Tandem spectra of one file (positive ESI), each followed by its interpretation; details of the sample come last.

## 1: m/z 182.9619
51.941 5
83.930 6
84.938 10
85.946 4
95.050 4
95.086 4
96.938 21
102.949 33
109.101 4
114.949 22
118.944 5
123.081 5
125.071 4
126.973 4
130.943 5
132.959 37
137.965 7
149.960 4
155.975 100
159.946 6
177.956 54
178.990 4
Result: Likely inorganic or metal-containing ion. Confidence 0.80. Eluted at 14.3 min.

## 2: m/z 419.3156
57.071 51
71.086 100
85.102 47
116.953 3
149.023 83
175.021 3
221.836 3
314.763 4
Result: Likely formula C26H42O4 ([M+H]+, ion C26H43O4+). Likely class: Benzene and substituted derivatives. Confidence 0.98. Eluted at 14.3 min.
Structure candidates for C26H42O4 [M+H]+, most likely first: 0.30 Diisononyl phthalate, CC(C)CCCCCCOC(=O)c1ccccc1C(=O)OCCCCCCC(C)C; 0.05 Bis(3,5,5-trimethylhexyl) phthalate, CC(CCOC(=O)c1ccccc1C(=O)OCCC(C)CC(C)(C)C)CC(C)(C)C; 0.03 bis(2,4-dimethylheptyl) benzene-1,2-dicarboxylate, CCCC(C)CC(C)COC(=O)c1ccccc1C(=O)OCC(C)CC(C)CCC; 0.62 none of these
Peaks: 149.023: C8H5O3+; 85.102: C6H13+; 71.086: C5H11+; 57.071: C4H9+

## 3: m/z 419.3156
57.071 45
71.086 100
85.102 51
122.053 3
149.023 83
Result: Likely formula C26H42O4 ([M+H]+, ion C26H43O4+). Likely class: Benzene and substituted derivatives. Confidence 0.98. Eluted at 14.4 min.
Structure candidates for C26H42O4 [M+H]+, most likely first: 0.30 Diisononyl phthalate, CC(C)CCCCCCOC(=O)c1ccccc1C(=O)OCCCCCCC(C)C; 0.05 Bis(3,5,5-trimethylhexyl) phthalate, CC(CCOC(=O)c1ccccc1C(=O)OCCC(C)CC(C)(C)C)CC(C)(C)C; 0.03 bis(2,4-dimethylheptyl) benzene-1,2-dicarboxylate, CCCC(C)CC(C)COC(=O)c1ccccc1C(=O)OCC(C)CC(C)CCC; 0.62 none of these
Peaks: 149.023: C8H5O3+; 85.102: C6H13+; 71.086: C5H11+; 57.071: C4H9+

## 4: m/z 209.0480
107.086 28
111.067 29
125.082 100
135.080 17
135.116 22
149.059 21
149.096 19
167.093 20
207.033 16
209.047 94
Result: By mass alone: 111.067 C4H7N4+. Eluted at 14.3 min.

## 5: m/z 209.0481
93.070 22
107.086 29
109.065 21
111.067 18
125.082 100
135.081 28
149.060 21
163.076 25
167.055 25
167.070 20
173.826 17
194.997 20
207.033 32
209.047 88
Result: Likely inorganic or metal-containing ion. This scan alone may not settle the call. Confidence 0.78. Eluted at 14.4 min.

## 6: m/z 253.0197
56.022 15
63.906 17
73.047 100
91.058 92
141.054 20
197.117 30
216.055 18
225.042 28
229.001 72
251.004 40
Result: Reads as iron adduct ion (FeC7H17O4S+). Confidence 0.92. Eluted at 14.2 min.

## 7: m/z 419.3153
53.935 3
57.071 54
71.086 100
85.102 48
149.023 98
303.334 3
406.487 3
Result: Likely formula C26H42O4 ([M+H]+, ion C26H43O4+). Likely class: Benzene and substituted derivatives. Confidence 0.98. Eluted at 14.2 min.
Structure candidates for C26H42O4 [M+H]+, most likely first: 0.30 Diisononyl phthalate, CC(C)CCCCCCOC(=O)c1ccccc1C(=O)OCCCCCCC(C)C; 0.05 Bis(3,5,5-trimethylhexyl) phthalate, CC(CCOC(=O)c1ccccc1C(=O)OCCC(C)CC(C)(C)C)CC(C)(C)C; 0.03 bis(2,4-dimethylheptyl) benzene-1,2-dicarboxylate, CCCC(C)CC(C)COC(=O)c1ccccc1C(=O)OCC(C)CC(C)CCC; 0.62 none of these
Peaks: 149.023: C8H5O3+; 85.102: C6H13+; 71.086: C5H11+; 57.071: C4H9+

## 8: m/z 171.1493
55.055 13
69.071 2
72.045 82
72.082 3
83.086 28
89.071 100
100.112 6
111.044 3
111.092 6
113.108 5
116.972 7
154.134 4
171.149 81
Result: Likely formula C9H18N2O ([M+H]+, ion C9H19N2O+). Confidence 0.90. Eluted at 14.4 min.
Structure candidates for C9H18N2O [M+H]+, most likely first: 0.15 3-Cyclohexyl-1,1-dimethylurea, CN(C)C(=O)NC1CCCCC1; 0.85 none of these
Peaks: 171.149: C9H19N2O+ precursor; 113.108: C6H13N2+; 111.092: C6H11N2+; 100.112: C6H14N+; 89.071: C3H9N2O+; 83.086: C6H11+; 72.045: C3H6NO+; 55.055: C4H7+

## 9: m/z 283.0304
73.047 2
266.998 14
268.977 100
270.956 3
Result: Likely inorganic or metal-containing ion. Confidence 0.80. Eluted at 14.4 min.

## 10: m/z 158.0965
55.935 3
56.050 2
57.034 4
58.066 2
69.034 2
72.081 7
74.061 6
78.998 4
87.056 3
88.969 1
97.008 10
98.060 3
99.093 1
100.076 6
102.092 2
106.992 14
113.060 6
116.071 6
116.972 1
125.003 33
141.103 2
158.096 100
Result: By mass alone: 58.066 C3H8N+. Eluted at 14.4 min.

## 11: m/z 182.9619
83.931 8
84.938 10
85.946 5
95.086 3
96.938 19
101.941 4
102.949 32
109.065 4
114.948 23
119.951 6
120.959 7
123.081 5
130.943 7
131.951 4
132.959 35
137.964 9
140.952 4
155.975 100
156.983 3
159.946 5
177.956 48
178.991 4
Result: Likely inorganic or metal-containing ion. Confidence 0.80. Eluted at 14.4 min.

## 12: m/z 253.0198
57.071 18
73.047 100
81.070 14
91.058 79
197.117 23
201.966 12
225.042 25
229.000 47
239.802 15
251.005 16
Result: Reads as iron adduct ion (FeC7H17O4S+). Confidence 0.92. Eluted at 14.3 min.

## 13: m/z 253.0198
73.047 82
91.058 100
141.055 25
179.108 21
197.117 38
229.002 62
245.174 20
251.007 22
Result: Reads as iron adduct ion (FeC7H17O4S+). Confidence 0.92. Eluted at 14.4 min.

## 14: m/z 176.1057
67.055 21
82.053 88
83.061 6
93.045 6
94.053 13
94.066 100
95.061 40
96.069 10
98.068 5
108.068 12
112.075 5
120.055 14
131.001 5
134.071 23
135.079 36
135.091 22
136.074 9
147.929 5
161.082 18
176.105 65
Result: By mass alone: 161.082 C8H9N4+, 134.071 C7H8N3+, 94.066 C6H8N+, 67.055 C5H7+. Eluted at 14.2 min.

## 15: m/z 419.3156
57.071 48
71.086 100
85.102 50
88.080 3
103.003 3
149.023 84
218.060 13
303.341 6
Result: Likely formula C26H42O4 ([M+H]+, ion C26H43O4+). Likely class: Benzene and substituted derivatives. Confidence 0.97. Eluted at 14.4 min.
Structure candidates for C26H42O4 [M+H]+, most likely first: 0.30 Diisononyl phthalate, CC(C)CCCCCCOC(=O)c1ccccc1C(=O)OCCCCCCC(C)C; 0.05 Bis(3,5,5-trimethylhexyl) phthalate, CC(CCOC(=O)c1ccccc1C(=O)OCCC(C)CC(C)(C)C)CC(C)(C)C; 0.03 bis(2,4-dimethylheptyl) benzene-1,2-dicarboxylate, CCCC(C)CC(C)COC(=O)c1ccccc1C(=O)OCC(C)CC(C)CCC; 0.62 none of these
Peaks: 149.023: C8H5O3+; 85.102: C6H13+; 71.086: C5H11+; 57.071: C4H9+

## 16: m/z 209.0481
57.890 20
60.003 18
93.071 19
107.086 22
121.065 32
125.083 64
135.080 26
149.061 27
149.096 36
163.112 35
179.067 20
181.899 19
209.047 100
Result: Likely inorganic or metal-containing ion. This scan alone may not settle the call. Confidence 0.78. Eluted at 14.5 min.

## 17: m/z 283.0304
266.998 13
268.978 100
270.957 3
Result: Likely inorganic or metal-containing ion. Confidence 0.80. Eluted at 14.3 min.

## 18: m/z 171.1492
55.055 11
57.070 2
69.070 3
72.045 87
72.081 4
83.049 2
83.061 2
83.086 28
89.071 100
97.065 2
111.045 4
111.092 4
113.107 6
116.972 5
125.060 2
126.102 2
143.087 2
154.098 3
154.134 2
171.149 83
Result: Likely formula C9H18N2O ([M+H]+, ion C9H19N2O+). Confidence 0.89. Eluted at 14.3 min.
Structure candidates for C9H18N2O [M+H]+, most likely first: 0.15 3-Cyclohexyl-1,1-dimethylurea, CN(C)C(=O)NC1CCCCC1; 0.85 none of these
Peaks: 171.149: C9H19N2O+ precursor; 113.107: C6H13N2+; 111.092: C6H11N2+; 89.071: C3H9N2O+; 83.086: C6H11+; 72.081: C4H10N+; 72.045: C3H6NO+; 55.055: C4H7+

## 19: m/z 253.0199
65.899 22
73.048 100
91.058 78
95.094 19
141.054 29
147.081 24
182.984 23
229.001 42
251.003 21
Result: Reads as iron adduct ion (FeC7H17O4S+). This scan alone may not settle the call. Confidence 0.90. Eluted at 14.5 min.

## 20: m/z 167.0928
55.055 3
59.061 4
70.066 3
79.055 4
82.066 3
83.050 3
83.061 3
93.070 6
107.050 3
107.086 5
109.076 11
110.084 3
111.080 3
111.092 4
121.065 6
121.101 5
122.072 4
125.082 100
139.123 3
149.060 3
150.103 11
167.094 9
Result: Likely formula C7H10N4O ([M+H]+, ion C7H11N4O+). Confidence 0.83. Eluted at 14.5 min.
Structure candidates for C7H10N4O [M+H]+, most likely first: 0.08 CC(=O)Nc1ncc(C)c(N)n1 (in silico); 0.05 CC(=O)Nc1nnc(C)c(C)n1 (in silico); 0.03 CC(=O)Nc1cncc(N)c1N (in silico); 0.84 none of these
Peaks: 167.094: C7H11N4O+ precursor; 125.082: C5H9N4+; 111.092: C6H11N2+; 109.076: C6H9N2+

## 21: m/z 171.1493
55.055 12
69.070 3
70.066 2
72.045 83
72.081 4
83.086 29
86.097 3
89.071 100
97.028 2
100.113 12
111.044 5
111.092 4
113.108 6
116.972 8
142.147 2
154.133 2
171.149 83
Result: Likely formula C9H18N2O ([M+H]+, ion C9H19N2O+). Confidence 0.89. Eluted at 14.5 min.
Structure candidates for C9H18N2O [M+H]+, most likely first: 0.15 3-Cyclohexyl-1,1-dimethylurea, CN(C)C(=O)NC1CCCCC1; 0.85 none of these
Peaks: 171.149: C9H19N2O+ precursor; 113.108: C6H13N2+; 111.092: C6H11N2+; 100.113: C6H14N+; 89.071: C3H9N2O+; 83.086: C6H11+; 72.081: C4H10N+; 72.045: C3H6NO+; 55.055: C4H7+

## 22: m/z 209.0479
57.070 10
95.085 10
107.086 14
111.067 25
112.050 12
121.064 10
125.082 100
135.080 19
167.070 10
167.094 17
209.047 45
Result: By mass alone: 111.067 C4H7N4+, 57.070 C4H9+. Eluted at 14.2 min.

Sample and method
Source given for the study: environmental samples
Instrument: Q Exactive HF
Preparation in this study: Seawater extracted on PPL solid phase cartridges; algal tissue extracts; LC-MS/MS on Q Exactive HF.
Setting: kelp forest site 2
Material: seawater dissolved organic matter
Extract: PPL solid phase extraction
Water position: Mid_water
Data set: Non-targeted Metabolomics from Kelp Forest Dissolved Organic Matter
